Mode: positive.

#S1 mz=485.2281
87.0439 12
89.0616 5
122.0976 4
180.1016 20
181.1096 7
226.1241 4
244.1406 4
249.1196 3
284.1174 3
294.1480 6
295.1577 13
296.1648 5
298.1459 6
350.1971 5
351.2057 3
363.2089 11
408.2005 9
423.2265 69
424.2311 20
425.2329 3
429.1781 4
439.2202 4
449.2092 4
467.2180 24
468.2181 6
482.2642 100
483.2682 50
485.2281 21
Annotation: Mass differences fit H2O to 467.2180. Low-mass fragments fit 87.0439 C4H7O2+. RT = 2.7 min

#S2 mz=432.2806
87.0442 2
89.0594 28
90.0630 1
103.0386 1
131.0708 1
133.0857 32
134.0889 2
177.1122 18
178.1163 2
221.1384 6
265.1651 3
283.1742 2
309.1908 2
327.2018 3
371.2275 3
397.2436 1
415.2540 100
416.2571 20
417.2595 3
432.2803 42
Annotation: Mass differences fit NH3 to 415.2540. Likely Nonaethylene glycol, OCCOCCOCCOCCOCCOCCOCCOCCOCCO (C18H38O10, [M+NH4]+). Likely class: Organooxygen compounds. Estimated probability 0.87. RT = 2.6 min.
Ranked candidates for C18H38O10 [M+NH4]+: 0.87 Nonaethylene glycol, OCCOCCOCCOCCOCCOCCOCCOCCOCCO; 0.13 none of these

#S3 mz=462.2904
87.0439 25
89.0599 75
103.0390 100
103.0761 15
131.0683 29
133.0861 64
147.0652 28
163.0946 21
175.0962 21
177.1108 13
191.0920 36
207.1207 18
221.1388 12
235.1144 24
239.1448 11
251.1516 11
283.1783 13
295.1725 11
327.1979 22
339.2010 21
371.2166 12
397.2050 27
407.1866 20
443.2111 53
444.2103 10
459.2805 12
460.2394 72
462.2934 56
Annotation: C19H44NO11+; most likely C19H40O11 as [M+NH4]+. No structure assigned. RT = 2.7 min

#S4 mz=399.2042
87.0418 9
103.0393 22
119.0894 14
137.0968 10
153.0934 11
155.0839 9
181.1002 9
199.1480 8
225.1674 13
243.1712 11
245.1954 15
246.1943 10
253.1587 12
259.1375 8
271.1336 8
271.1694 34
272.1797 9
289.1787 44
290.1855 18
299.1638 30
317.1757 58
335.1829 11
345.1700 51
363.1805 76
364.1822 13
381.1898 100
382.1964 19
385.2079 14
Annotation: Low-mass fragments fit 103.0393 C4H7O3+. RT = 2.6 min

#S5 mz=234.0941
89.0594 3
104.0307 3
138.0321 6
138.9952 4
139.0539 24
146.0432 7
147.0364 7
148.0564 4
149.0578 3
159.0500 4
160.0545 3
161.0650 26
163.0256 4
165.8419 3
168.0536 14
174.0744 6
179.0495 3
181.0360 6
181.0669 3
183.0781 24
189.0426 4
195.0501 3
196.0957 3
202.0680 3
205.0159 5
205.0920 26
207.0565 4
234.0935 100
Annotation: Mass differences fit CH4O to 202.0680. Low-mass fragments fit 89.0594 C4H9O2+. RT = 2.6 min

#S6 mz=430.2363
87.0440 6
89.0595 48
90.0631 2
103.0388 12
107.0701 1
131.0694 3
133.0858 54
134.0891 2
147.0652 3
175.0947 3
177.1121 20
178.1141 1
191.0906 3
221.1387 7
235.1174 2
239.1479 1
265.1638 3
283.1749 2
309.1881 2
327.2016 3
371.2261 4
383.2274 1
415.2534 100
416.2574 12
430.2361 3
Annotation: Low-mass fragments fit 103.0388 C4H7O3+, 89.0595 C4H9O2+, 87.0440 C4H7O2+. Commonly read as 89.0595 (polyethylene glycol unit), though other structures fit. RT = 2.6 min

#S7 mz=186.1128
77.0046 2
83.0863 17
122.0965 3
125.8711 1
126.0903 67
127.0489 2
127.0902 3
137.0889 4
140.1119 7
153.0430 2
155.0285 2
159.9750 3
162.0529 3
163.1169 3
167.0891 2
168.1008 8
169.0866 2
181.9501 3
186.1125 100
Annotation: C9H16NO3+; most likely C9H15NO3 as [M+H]+. No structure assigned. A better scan would help confirm this. Estimated probability 0.83. RT = 2.6 min

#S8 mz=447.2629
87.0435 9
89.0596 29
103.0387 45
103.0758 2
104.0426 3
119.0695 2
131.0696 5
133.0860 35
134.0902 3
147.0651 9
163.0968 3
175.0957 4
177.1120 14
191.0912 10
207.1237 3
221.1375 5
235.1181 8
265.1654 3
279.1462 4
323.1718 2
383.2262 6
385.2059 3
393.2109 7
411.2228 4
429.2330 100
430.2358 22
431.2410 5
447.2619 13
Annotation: Low-mass fragments fit 147.0651 C6H11O4+, 103.0387 C4H7O3+, 89.0596 C4H9O2+, 87.0435 C4H7O2+. Commonly read as 89.0596 (polyethylene glycol unit), though other structures fit. RT = 2.6 min

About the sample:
Species: Homo sapiens
MS platform: maXis
Study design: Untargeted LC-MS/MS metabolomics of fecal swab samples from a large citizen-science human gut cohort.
Material: feces
Extract: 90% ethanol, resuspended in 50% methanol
Title: AmericanGut3K dataset
Keywords: Fecal
Accession: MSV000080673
